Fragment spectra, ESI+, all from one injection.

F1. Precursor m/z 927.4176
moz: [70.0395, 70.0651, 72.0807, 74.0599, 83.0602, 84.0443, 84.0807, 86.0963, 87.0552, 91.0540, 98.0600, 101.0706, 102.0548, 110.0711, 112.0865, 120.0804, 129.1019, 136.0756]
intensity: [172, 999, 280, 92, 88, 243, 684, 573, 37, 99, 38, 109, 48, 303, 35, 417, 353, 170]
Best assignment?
Small ions: 136.0756 C8H10NO+, 129.1019 C6H13N2O+, 120.0804 C8H10N+, 110.0711 C5H8N3+, 101.0706 C4H9N2O+, 91.0540 C7H7+, 86.0963 C5H12N+, 84.0807 C5H10N+, 84.0443 C4H6NO+, 83.0602 C4H7N2+, 74.0599 C3H8NO+, 72.0807 C4H10N+, 70.0651 C4H8N+, 70.0395 C2H4N3+. Commonly read as 136.0756 (tyrosine immonium), 120.0804 (phenylalanine immonium), 110.0711 (histidine immonium), though other structures fit. Eluted at 374 s.

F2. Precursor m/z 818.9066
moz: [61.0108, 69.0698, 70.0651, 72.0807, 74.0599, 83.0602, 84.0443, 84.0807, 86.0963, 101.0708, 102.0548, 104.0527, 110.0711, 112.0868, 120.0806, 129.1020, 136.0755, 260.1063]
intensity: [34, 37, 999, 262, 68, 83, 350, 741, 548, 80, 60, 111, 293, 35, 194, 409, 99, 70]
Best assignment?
Small ions: 136.0755 C8H10NO+, 129.1020 C6H13N2O+, 120.0806 C8H10N+, 110.0711 C5H8N3+, 102.0548 C4H8NO2+, 101.0708 C4H9N2O+, 86.0963 C5H12N+, 84.0807 C5H10N+, 84.0443 C4H6NO+, 83.0602 C4H7N2+, 74.0599 C3H8NO+, 72.0807 C4H10N+, 70.0651 C4H8N+. Commonly read as 120.0806 (phenylalanine immonium), 110.0711 (histidine immonium), 84.0807 (lysine or pipecolate immonium), though other structures fit. Eluted at 377 s.

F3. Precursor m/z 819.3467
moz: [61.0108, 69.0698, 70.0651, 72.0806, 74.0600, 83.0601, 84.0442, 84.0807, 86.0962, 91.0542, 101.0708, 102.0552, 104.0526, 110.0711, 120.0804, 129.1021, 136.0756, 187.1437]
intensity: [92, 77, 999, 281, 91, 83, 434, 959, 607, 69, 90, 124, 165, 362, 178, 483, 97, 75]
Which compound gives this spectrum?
Small ions: 136.0756 C8H10NO+, 129.1021 C6H13N2O+, 120.0804 C8H10N+, 110.0711 C5H8N3+, 102.0552 C4H8NO2+, 101.0708 C4H9N2O+, 91.0542 C7H7+, 86.0962 C5H12N+, 84.0807 C5H10N+, 84.0442 C4H6NO+, 83.0601 C4H7N2+, 74.0600 C3H8NO+, 72.0806 C4H10N+, 70.0651 C4H8N+, 69.0698 C5H9+. Commonly read as 120.0804 (phenylalanine immonium), 110.0711 (histidine immonium), 86.0962 (leucine or isoleucine immonium), though other structures fit. Eluted at 390 s.

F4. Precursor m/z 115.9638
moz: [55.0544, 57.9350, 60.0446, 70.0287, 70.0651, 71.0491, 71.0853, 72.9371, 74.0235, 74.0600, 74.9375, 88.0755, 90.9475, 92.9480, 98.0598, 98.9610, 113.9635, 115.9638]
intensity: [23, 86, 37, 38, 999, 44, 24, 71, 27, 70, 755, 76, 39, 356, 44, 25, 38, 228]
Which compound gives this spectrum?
Probably not a sample metabolite as such: nickel adduct ion, NiC2H4NO+. Eluted at 411 s.

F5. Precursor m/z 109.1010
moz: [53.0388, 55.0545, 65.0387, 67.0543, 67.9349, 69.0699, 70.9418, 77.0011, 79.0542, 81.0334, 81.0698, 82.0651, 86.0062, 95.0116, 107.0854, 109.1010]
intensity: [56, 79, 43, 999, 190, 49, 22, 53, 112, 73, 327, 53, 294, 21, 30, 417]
annotation: ["C4H5+ (C4H8 lost)", "C4H7+ (C4H6 lost)", "C5H5+ (C3H8 lost)", "C5H7+ (C3H6 lost)", null, "C5H9+ (C3H4 lost)", null, null, "C6H7+ (C2H6 lost)", null, "C6H9+ (C2H4 lost)", null, null, null, null, "C8H13+ precursor"]
Best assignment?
Best ion formula, uncertain: C8H13+. Possibly formed in the source. Eluted at 412 s.

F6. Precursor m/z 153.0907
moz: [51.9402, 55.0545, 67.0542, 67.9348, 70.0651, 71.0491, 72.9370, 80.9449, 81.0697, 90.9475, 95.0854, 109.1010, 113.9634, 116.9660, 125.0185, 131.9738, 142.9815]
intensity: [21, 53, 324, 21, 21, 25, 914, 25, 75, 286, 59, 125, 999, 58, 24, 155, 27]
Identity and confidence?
Best ion formula, uncertain: C9H13O2+. Some main peaks are unassigned, so the spectrum may be mixed. Eluted at 440 s.

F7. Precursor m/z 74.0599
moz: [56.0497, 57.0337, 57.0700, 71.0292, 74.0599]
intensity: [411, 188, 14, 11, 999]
annotation: ["C3H6N+ (H2O lost)", "C3H5O+ (NH3 lost)", null, null, "C3H8NO+ precursor"]
Annotation?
[M+H]+ of C3H7NO; best candidate, uncertain: Aminoacetone, CC(=O)CN. Eluted at 450 s.
Possible structures for C3H7NO [M+H]+ (probability): Aminoacetone, CC(=O)CN: 0.52; none of these: 0.48

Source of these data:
Instrument: Q Exactive
Sample: run type: pooled QC; method: reverse phase C8, positive ESI, Q Exactive Plus, ddMS2
Dataset: Mice GIMap Large-Intestine Positive
